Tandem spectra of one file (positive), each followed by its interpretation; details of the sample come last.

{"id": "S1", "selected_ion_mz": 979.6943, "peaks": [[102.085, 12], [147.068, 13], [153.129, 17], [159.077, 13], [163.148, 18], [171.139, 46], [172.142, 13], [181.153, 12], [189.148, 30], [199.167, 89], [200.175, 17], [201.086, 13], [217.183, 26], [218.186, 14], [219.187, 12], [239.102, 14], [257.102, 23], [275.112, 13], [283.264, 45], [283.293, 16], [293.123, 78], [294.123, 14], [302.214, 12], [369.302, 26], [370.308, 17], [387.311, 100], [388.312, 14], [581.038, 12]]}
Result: By mass alone: 171.139 C10H19O2+, 163.148 C12H19+. RT = 456 s

{"id": "S2", "selected_ion_mz": 1357.8411, "peaks": [[76.029, 11], [103.011, 7], [111.044, 9, "C6H7O2+"], [125.059, 10, "C7H9O2+"], [135.118, 9, "C10H15+"], [147.067, 15], [163.144, 16], [189.149, 9, "C10H21O3+"], [199.171, 25, "C12H23O2+"], [217.177, 20], [240.087, 9], [257.097, 13, "C19H13O+"], [293.118, 24, "C19H17O3+"], [294.130, 10], [369.296, 12], [370.314, 8], [387.310, 100, "C22H43O5+"], [388.317, 19], [403.173, 8, "C22H27O7+"], [439.173, 15, "C25H27O7+"], [479.343, 11], [497.348, 17, "C28H49O7+"], [533.382, 19], [676.353, 9], [679.427, 8], [701.417, 8], [723.389, 12], [900.565, 9]]}
Result: Ion formula probably C68H125O26+. This scan alone may not settle the call. RT = 458 s.
Ranked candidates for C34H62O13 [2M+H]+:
CCCCCCCCCC(CC(=O)OC(CCCCCCC)CC(=O)O)OC1OC(C)C(O)C(O)C1OC1OC(C)C(O)C(O)C1O (6%)
CCCCCCCCCC(CC(=O)O)OC(=O)CC(CCCCCCC)OC1OC(C)C(O)C(O)C1OC1OC(C)C(O)C(O)C1O (4%)
something else (90%)

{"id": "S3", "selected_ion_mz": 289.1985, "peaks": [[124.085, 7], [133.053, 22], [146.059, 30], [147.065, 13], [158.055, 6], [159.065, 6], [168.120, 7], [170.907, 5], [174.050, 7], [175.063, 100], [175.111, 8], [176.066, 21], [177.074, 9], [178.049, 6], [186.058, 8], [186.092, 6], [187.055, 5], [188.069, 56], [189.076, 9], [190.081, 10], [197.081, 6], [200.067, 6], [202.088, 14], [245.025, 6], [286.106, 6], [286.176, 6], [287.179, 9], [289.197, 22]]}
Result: Ion formula probably C18H26NO2+. The selected precursor is its M+1 isotope peak. RT = 459 s

{"id": "S4", "selected_ion_mz": 553.3351, "peaks": [[169.046, 10], [171.067, 8], [187.058, 4, "C6H12NaO5+"], [187.087, 5], [190.016, 5], [211.132, 52], [212.135, 9], [213.170, 5], [229.143, 4, "C12H21O4+"], [235.233, 6], [253.141, 4], [260.163, 5], [287.719, 6], [293.058, 5], [301.172, 5], [326.978, 5], [327.190, 5], [336.996, 5], [339.193, 5], [346.758, 5], [357.187, 28, "C16H30NaO7+"], [358.191, 20], [407.184, 4], [407.277, 39, "C22H40NaO5+"], [408.280, 21], [434.844, 5], [535.263, 6], [553.334, 100, "C28H50NaO9+ precursor"]]}
Result: Likely formula C28H50O9 ([M+Na]+, ion C28H50NaO9+). Class: Fatty Acyls. This scan alone may not settle the call. RT = 468 s.
Ranked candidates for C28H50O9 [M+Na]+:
CCCCCCC=CCC(CC(=O)OC(CCCCCCC)CC(=O)O)OC1OC(C)C(O)C(O)C1O (11%)
CCCCCCCC=CC(CC(=O)O)OC(=O)CC(CCCCCCC)OC1OC(C)C(O)C(O)C1O (in silico) (10%)
something else (79%)

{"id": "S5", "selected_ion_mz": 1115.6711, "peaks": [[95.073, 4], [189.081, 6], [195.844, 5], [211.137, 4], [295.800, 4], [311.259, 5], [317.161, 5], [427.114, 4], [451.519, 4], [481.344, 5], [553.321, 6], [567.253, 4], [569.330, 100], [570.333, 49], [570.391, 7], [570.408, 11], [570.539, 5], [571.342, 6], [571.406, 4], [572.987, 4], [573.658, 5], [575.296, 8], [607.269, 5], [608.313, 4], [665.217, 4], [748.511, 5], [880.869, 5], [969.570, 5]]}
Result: Ion formula probably C56H100NaO20+. This ion alone may not settle the call. Much of the strong signal is not assigned to this ion. RT = 470 s

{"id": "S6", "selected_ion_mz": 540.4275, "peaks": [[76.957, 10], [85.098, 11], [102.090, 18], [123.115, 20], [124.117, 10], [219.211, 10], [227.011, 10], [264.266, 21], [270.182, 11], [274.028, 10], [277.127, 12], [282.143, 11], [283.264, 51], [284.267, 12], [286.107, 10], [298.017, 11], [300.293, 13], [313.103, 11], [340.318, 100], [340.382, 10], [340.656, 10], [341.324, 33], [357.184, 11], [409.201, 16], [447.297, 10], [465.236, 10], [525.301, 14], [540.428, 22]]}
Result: Ion formula probably C31H58NO6+. RT = 471 s

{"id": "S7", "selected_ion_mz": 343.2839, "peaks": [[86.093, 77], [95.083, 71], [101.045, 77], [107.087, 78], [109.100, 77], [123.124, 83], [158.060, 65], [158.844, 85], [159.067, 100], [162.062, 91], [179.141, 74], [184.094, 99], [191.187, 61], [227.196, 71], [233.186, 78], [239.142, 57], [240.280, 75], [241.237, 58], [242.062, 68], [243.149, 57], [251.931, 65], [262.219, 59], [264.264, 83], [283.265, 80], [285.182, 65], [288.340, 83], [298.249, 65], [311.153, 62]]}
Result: Ion formula probably C20H39O4+. Much of the strong signal is not assigned to this ion. RT = 474 s

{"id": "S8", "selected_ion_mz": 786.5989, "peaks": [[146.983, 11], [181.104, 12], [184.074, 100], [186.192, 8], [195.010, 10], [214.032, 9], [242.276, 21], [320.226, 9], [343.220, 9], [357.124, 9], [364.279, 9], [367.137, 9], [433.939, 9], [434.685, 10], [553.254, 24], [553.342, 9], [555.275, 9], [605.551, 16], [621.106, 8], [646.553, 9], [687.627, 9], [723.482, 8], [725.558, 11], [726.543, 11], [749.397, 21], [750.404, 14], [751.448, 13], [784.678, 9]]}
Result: Ion formula probably C44H85NO8P+. RT = 477 s

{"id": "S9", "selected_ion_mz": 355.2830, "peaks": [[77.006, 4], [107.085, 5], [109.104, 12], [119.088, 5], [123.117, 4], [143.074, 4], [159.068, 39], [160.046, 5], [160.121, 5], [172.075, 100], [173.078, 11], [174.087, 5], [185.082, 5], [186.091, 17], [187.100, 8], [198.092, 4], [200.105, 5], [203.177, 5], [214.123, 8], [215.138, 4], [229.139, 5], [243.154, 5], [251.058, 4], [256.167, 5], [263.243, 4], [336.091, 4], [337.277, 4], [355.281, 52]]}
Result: Ion formula probably C21H39O4+. The call may need more than this one scan. Much of the strong signal is not assigned to this ion. RT = 482 s

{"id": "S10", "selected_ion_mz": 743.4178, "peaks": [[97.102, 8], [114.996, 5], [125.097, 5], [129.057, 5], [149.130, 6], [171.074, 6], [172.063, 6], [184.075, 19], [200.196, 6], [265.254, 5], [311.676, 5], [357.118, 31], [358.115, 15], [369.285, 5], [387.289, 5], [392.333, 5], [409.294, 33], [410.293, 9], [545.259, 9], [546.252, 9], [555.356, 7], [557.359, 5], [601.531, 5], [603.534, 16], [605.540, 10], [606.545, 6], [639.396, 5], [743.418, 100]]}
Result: By mass alone: 125.097 C8H13O+, 97.102 C7H13+. RT = 483 s

{"id": "S11", "selected_ion_mz": 815.6949, "peaks": [[52.048, 10], [86.095, 20], [94.006, 7], [95.081, 8], [125.004, 9], [146.982, 6], [168.007, 8], [183.208, 7], [184.072, 100, "C5H15NO4P+"], [185.080, 14], [186.001, 6], [207.997, 7], [251.175, 7, "C14H23N2O2+"], [265.257, 7], [407.197, 7], [493.223, 7], [539.405, 8], [581.268, 7], [620.330, 7], [629.319, 9], [633.584, 9], [656.479, 7], [676.627, 10], [756.546, 7], [757.544, 9], [760.491, 8], [801.502, 7], [812.565, 8]]}
Result: A weak lead: SM 42:1;O2, C47H95N2O6P, [M+H]+. RT = 486 s

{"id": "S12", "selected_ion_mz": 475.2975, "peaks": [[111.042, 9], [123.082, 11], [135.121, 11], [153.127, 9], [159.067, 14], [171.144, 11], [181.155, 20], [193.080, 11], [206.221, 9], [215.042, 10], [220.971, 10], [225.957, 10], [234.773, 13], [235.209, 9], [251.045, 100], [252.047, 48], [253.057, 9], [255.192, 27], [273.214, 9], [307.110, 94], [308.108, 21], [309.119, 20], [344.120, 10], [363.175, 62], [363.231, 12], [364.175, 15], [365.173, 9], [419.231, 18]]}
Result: Ion formula probably C28H44O4P+. RT = 491 s

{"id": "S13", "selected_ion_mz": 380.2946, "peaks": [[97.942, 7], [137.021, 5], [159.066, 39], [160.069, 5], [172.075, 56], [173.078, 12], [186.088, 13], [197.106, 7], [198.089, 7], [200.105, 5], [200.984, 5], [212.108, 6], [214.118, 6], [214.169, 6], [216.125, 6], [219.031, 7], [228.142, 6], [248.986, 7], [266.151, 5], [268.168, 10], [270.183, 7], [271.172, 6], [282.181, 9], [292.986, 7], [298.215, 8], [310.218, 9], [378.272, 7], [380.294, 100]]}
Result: Ion formula probably C26H38NO+. RT = 496 s

{"id": "S14", "selected_ion_mz": 782.5655, "peaks": [[86.102, 11], [100.082, 11], [125.004, 9], [146.980, 14], [151.990, 9], [157.122, 7, "C9H17O2+"], [170.889, 10], [184.074, 100, "C5H15NO4P+"], [184.111, 10], [260.138, 7], [278.976, 7], [351.077, 8], [358.125, 10], [466.257, 9, "C21H41NO8P+"], [497.281, 8], [504.344, 7, "C26H51NO6P+"], [515.677, 7], [572.769, 8], [577.522, 14, "C37H69O4+"], [597.482, 7, "C32H70O7P+"], [598.501, 7], [667.493, 9], [687.619, 10], [722.490, 11], [723.490, 8], [725.573, 13], [742.525, 8], [782.573, 8, "C44H81NO8P+ precursor"]]}
Result: Likely formula C44H80NO8P ([M+H]+, ion C44H81NO8P+). Class: Glycerophospholipids. RT = 501 s

{"id": "S15", "selected_ion_mz": 831.6927, "peaks": [[47.015, 5], [83.086, 7, "C6H11+"], [86.094, 6], [99.080, 7, "C6H11O+"], [173.058, 5, "C4H14O5P+"], [184.073, 100, "C5H15NO4P+"], [184.103, 6], [185.079, 6], [206.030, 6], [229.142, 9, "C12H21O4+"], [256.957, 5], [265.270, 6], [301.113, 6], [306.278, 5, "C20H36NO+"], [339.157, 6], [341.309, 5], [360.197, 5], [379.285, 5], [380.277, 11], [429.196, 5], [466.373, 5], [519.279, 6], [605.566, 5], [687.628, 5], [690.641, 7, "C44H84NO4+"], [775.531, 6], [813.654, 5], [831.687, 11, "C47H96N2O7P+ precursor"]]}
Result: Likely formula C47H92NO7P ([M+NH4]+, ion C47H96N2O7P+). RT = 512 s

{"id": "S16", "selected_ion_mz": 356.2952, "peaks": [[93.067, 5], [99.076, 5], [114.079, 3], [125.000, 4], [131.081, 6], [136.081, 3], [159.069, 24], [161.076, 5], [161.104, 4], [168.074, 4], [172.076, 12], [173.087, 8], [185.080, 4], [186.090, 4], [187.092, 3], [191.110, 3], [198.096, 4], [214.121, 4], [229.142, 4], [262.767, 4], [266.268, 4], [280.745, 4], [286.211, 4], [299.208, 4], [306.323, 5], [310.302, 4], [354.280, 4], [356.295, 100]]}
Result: Ion formula probably C24H38NO+. RT = 522 s

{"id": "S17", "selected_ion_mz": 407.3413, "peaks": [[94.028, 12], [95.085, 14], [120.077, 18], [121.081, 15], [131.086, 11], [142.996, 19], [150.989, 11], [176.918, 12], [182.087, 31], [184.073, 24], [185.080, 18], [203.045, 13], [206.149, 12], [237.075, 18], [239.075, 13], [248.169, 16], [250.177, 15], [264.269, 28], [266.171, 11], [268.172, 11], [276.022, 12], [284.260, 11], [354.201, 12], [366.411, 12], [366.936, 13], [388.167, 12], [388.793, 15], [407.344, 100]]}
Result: By mass alone: 142.996 C5H3O5+, 131.086 C10H11+. RT = 531 s

{"id": "S18", "selected_ion_mz": 831.6912, "peaks": [[92.899, 5], [117.088, 5], [124.996, 6], [173.152, 6, "C10H21O2+"], [184.005, 7], [184.073, 100, "C5H15NO4P+"], [184.097, 9, "C9H14NO3+"], [185.079, 11], [190.081, 9], [245.891, 8], [302.211, 6, "C19H28NO2+"], [309.207, 7], [313.201, 5], [341.309, 6], [378.252, 7], [387.204, 9], [511.116, 7], [573.316, 7], [574.535, 6, "C34H73NO3P+"], [661.153, 6], [672.636, 6], [687.618, 7], [689.646, 6], [690.658, 8, "C41H89NO4P+"], [774.340, 5], [809.615, 6], [827.479, 7], [829.678, 16]]}
Result: Ion formula probably C47H96N2O7P+. This scan alone may not settle the call. RT = 569 s

{"id": "S19", "selected_ion_mz": 537.3109, "peaks": [[107.083, 3], [127.113, 4, "C8H15O+"], [135.120, 3], [156.060, 3], [158.048, 4], [167.183, 3], [250.256, 3], [252.270, 4, "C17H34N+"], [264.268, 38], [265.275, 11], [266.267, 3], [276.161, 3, "C16H22NO3+"], [281.294, 5], [282.119, 4], [282.279, 20], [283.282, 4], [284.297, 5], [285.246, 4], [285.297, 3], [304.333, 3], [406.375, 3], [410.819, 3], [475.275, 4], [497.277, 3], [499.280, 3], [520.495, 4], [530.239, 3], [537.310, 100, "C33H42N2NaO3+ precursor"]]}
Result: Ion formula probably C33H42N2NaO3+. This ion alone may not settle the call. RT = 574 s

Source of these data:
Source given for the study: Homo sapiens
Mass spectrometer: maXis
Preparation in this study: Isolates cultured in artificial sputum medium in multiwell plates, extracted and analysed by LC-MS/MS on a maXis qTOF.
Medium: artificial sputum medium
Material: culture
Title: CF Strains ASM Media
Tags: Cystic Fibrosis, isolates, pathogen
Repository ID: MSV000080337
